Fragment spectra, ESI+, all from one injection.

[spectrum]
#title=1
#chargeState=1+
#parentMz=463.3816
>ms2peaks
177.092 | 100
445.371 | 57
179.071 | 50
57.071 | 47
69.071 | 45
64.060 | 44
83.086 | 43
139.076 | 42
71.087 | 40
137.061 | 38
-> Fragments with one fitting formula: 139.076 C8H11O2+. tR 8.9 min.

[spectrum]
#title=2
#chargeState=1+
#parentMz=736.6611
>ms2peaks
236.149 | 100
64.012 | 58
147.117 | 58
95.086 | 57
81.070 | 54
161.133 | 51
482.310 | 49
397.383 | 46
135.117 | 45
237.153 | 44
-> Fragments with one fitting formula: 161.133 C12H17+, 147.117 C11H15+, 135.117 C10H15+, 95.086 C7H11+, 81.070 C6H9+. tR 9.0 min.

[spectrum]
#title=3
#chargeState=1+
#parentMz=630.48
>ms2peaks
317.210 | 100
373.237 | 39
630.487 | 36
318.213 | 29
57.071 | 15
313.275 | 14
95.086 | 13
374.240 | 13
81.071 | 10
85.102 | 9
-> C37H66NaO6+; most likely C37H66O6 as [M+Na]+. No structure assigned. The selected precursor is its M+1 isotope peak. Confidence 0.86. tR 9.3 min.

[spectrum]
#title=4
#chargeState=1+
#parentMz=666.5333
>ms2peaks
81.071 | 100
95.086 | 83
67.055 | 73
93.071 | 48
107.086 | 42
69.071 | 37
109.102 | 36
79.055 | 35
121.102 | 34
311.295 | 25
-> Fragments with one fitting formula: 107.086 C8H11+, 95.086 C7H11+, 93.071 C7H9+, 81.071 C6H9+, 67.055 C5H7+. tR 8.8 min.

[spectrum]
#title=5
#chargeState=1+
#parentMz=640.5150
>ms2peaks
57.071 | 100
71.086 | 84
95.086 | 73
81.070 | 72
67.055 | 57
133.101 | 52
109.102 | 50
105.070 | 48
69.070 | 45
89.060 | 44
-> Fragments with one fitting formula: 95.086 C7H11+, 81.070 C6H9+, 71.086 C5H11+, 67.055 C5H7+, 57.071 C4H9+. tR 8.8 min.

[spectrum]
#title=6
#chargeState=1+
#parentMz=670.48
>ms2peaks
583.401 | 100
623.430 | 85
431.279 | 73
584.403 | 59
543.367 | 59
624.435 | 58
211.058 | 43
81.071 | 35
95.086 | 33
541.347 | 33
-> Unknown. tR 8.6 min.

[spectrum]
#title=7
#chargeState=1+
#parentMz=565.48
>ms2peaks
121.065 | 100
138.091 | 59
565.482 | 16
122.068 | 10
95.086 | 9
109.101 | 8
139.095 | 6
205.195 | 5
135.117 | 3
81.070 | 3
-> Best ion formula, uncertain: C38H62NO2+. The selected precursor is its M+1 isotope peak. Confidence 0.86. tR 9.2 min.

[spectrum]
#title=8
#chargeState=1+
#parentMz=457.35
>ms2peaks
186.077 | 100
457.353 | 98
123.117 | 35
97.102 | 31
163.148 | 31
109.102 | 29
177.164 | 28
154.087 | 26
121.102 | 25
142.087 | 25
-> Fragments with one fitting formula: 163.148 C12H19+, 154.087 C8H12NO2+, 123.117 C9H15+, 109.102 C8H13+, 97.102 C7H13+. tR 8.6 min.

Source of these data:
Species: Euphorbiaceae
Mass spectrometer: Q-Exactive Plus
Preparation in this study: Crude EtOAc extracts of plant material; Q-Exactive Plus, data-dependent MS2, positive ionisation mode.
Extract: ethyl acetate
Method: Q-Exactive Plus, ddMS2, positive mode
Setting: New Caledonia
Material: plant crude extract
Title: New Caledonian Euphorbiaceae part1
Keywords: euphorbiaceae, new-caledonia
